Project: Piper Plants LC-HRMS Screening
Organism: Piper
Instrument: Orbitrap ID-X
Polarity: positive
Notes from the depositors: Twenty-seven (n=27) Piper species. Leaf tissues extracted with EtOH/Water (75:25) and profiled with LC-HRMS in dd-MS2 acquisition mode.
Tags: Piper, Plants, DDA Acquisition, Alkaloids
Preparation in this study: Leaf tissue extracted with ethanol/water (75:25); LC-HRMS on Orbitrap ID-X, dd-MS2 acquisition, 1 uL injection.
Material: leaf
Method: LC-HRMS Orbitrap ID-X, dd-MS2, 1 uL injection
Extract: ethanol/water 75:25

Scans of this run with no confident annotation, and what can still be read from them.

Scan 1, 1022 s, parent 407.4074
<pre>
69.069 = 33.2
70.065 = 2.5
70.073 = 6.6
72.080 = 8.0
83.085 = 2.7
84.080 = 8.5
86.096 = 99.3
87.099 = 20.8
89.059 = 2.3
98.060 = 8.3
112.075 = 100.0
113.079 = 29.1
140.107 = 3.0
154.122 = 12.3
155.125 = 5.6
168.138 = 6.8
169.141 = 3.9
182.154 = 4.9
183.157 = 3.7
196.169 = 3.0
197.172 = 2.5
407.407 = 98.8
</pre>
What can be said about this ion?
A weak lead: FA 22:1 amide of piperidine, C27H51NO, [M+H]+. What was isolated is the M+1 isotope of that ion.

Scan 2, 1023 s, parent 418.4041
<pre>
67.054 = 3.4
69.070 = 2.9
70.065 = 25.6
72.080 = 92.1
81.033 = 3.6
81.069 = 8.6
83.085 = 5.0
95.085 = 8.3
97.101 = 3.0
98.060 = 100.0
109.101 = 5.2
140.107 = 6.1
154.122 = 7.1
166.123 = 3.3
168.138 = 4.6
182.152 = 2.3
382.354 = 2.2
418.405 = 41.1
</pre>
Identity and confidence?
A weak lead: FA 24:2 amide of pyrrolidine, C28H51NO, [M+H]+.
Peak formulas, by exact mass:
- 70.065: C4H8N+
- 72.080: C4H10N+
- 81.069: C6H9+
- 83.085: C6H11+
- 95.085: C7H11+
- 98.060: C5H8NO+
- 109.101: C8H13+
- 140.107: C8H14NO+
- 154.122: C9H16NO+
- 168.138: C10H18NO+
- 418.405: precursor

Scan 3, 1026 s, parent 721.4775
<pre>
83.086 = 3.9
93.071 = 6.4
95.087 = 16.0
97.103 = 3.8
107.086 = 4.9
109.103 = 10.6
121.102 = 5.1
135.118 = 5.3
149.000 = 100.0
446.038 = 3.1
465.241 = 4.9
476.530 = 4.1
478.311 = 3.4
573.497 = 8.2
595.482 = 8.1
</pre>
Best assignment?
Tentative composition C39H71NaO8P+. Another ion of the same compound would help confirm this.
Peak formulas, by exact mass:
- 93.071: C7H9+

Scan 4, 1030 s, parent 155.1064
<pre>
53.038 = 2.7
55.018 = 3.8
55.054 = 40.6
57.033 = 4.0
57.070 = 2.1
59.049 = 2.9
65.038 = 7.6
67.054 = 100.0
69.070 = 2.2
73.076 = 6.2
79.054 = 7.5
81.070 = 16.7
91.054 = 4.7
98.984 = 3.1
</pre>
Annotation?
Ion C9H15O2+, likely [M+H]+ of C9H14O2; structure open.
Peak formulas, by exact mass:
- 55.054: C4H7+
- 57.033: C3H5O+ loss of C6H10O
- 65.038: C5H5+ loss of C4H10O2
- 67.054: C5H7+ loss of C4H8O2
- 79.054: C6H7+ loss of C3H8O2
- 81.070: C6H9+ loss of C3H6O2
- 91.054: C7H7+ loss of C2H8O2

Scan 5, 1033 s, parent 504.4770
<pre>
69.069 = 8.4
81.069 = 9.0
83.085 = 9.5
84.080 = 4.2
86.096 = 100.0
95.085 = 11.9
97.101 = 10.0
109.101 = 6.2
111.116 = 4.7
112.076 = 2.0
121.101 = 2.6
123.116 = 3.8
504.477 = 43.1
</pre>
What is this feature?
Candidate ion formulas, none certain: C33H62NO2+, score 0.87. Assuming C33H62NO2+: main product ions: 111.116 C8H15+, 109.101 C8H13+, 97.101 C7H13+, 95.085 C7H11+, 86.096 C5H12N+, 84.080 C5H10N+, 83.085 C6H11+, 81.069 C6H9+, 69.069 C5H9+. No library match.

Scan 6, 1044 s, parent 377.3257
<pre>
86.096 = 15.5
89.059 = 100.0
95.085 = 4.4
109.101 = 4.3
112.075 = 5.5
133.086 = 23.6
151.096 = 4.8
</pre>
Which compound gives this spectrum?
Small ions: 133.086 C6H13O3+, 112.075 C6H10NO+, 89.059 C4H9O2+, 86.096 C5H12N+. Possible markers: 133.086 (polyethylene glycol unit), 89.059 (polyethylene glycol unit), 86.096 (leucine or isoleucine immonium). No formula scored well. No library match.

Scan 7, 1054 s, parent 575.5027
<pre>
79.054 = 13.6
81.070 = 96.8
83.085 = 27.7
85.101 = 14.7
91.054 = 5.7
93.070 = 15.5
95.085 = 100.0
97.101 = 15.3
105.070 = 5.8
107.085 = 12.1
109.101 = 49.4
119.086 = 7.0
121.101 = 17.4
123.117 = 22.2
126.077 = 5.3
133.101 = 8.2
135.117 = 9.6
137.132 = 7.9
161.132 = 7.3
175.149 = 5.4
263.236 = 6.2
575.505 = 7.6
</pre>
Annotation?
Tentative composition C37H67O4+. The call may need more than this one scan.
Peak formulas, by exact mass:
- 79.054: C6H7+
- 81.070: C6H9+
- 83.085: C6H11+
- 85.101: C6H13+
- 91.054: C7H7+
- 93.070: C7H9+
- 95.085: C7H11+
- 97.101: C7H13+
- 105.070: C8H9+
- 107.085: C8H11+
- 109.101: C8H13+
- 119.086: C9H11+
- 121.101: C9H13+
- 123.117: C9H15+
- 133.101: C10H13+
- 135.117: C10H15+
- 137.132: C10H17+
- 161.132: C12H17+
- 175.149: C13H19+
- 263.236: C18H31O+
- 575.505: precursor

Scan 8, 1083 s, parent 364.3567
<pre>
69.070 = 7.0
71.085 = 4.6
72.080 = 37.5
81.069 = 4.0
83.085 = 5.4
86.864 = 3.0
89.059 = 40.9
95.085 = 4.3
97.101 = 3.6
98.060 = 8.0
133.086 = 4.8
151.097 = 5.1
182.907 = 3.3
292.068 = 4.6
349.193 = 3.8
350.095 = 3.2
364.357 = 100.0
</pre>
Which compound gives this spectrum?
Composition C24H46NO+; not identified further. This scan alone may not settle the call.
Peak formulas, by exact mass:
- 69.070: C5H9+
- 71.085: C5H11+
- 72.080: C4H10N+
- 81.069: C6H9+
- 83.085: C6H11+
- 95.085: C7H11+
- 97.101: C7H13+
- 98.060: C5H8NO+
- 364.357: precursor
